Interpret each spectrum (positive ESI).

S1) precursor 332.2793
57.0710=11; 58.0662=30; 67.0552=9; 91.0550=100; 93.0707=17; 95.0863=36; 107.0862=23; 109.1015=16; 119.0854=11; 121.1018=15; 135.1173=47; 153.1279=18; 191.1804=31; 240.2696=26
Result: Ion formula probably C18H38NO4+. This spectrum alone may not be enough to confirm it. Retention 5.3 min.
Peaks:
  m/z 57.0710 C4H9+
  m/z 67.0552 C5H7+
  m/z 91.0550 C7H7+
  m/z 93.0707 C7H9+
  m/z 95.0863 C7H11+
  m/z 107.0862 C8H11+
  m/z 109.1015 C8H13+
  m/z 119.0854 C9H11+
  m/z 121.1018 C9H13+
  m/z 135.1173 C10H15+
  m/z 153.1279 C10H17O+
  m/z 240.2696 C16H34N+ (C2H4O4 lost)

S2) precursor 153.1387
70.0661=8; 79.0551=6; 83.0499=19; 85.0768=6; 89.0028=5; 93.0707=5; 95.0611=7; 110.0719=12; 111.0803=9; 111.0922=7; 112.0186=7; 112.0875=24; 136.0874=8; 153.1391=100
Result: Ion formula probably C9H17N2+. A better scan would help confirm this. Retention 5.3 min.

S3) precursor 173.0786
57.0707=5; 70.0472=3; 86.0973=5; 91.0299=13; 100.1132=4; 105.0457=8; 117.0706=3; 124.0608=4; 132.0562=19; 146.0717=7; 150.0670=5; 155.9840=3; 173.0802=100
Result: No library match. No confident formula. Fragments with one fitting formula: 91.0299 C5H3N2+, 57.0707 C4H9+. Retention 5.3 min.

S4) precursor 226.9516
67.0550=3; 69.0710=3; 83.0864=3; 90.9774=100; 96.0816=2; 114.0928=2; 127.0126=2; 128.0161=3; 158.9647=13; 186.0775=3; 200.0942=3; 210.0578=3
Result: Probably not a sample metabolite as such: salt cluster ion, C3H3O6Na4+. Retention 5.4 min.

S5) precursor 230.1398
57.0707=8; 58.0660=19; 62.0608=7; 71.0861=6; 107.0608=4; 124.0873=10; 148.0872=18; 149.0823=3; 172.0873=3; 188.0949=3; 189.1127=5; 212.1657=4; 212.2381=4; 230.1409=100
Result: Ion formula probably C12H16N5+. Retention 5.4 min.
Peaks:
  m/z 57.0707 C4H9+
  m/z 58.0660 C3H8N+
  m/z 71.0861 C5H11+
  m/z 107.0608 C6H7N2+
  m/z 124.0873 C6H10N3+
  m/z 148.0872 C8H10N3+ (C4H6N2 lost)
  m/z 149.0823 C7H9N4+ (C5H7N lost)
  m/z 172.0873 C10H10N3+ (C2H6N2 lost)
  m/z 188.0949 C9H10N5+ (C3H6 lost)
  m/z 230.1409 precursor

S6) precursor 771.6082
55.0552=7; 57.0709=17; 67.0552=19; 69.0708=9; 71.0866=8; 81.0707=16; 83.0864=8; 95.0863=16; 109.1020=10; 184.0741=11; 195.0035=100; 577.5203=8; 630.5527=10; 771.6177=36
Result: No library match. No confident formula. Fragments with one fitting formula: 109.1020 C8H13+, 95.0863 C7H11+, 83.0864 C6H11+, 81.0707 C6H9+, 71.0866 C5H11+, 69.0708 C5H9+, 67.0552 C5H7+, 57.0709 C4H9+, 55.0552 C4H7+. Retention 5.4 min.

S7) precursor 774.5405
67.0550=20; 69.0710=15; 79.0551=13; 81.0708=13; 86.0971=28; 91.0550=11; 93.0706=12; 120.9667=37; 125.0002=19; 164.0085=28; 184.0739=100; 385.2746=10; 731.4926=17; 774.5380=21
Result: Ion formula probably C45H77NO7P+. Class: Glycerophospholipids. A better scan would help confirm this. Retention 5.4 min.
Peaks:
  m/z 67.0550 C5H7+
  m/z 69.0710 C5H9+
  m/z 79.0551 C6H7+
  m/z 81.0708 C6H9+
  m/z 86.0971 C5H12N+
  m/z 91.0550 C7H7+
  m/z 93.0706 C7H9+
  m/z 125.0002 C2H6O4P+
  m/z 184.0739 C5H15NO4P+
  m/z 731.4926 C42H70NO7P+•

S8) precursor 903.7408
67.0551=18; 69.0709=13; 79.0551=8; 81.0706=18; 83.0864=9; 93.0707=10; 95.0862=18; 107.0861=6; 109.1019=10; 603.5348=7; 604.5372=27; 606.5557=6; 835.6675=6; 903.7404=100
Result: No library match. No confident formula. Fragments with one fitting formula: 109.1019 C8H13+, 107.0861 C8H11+, 95.0862 C7H11+, 93.0707 C7H9+, 83.0864 C6H11+, 81.0706 C6H9+, 79.0551 C6H7+, 69.0709 C5H9+, 67.0551 C5H7+. Retention 5.5 min.

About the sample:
Organism or sample type: Mus musculus
MS platform: Q Exactive Plus
Treatment: uninfected control
Extract: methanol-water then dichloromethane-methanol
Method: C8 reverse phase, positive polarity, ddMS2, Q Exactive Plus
Health: healthy
Material: lung tissue
Latitude and longitude as deposited: 35.19 N, 97.44 W
Title: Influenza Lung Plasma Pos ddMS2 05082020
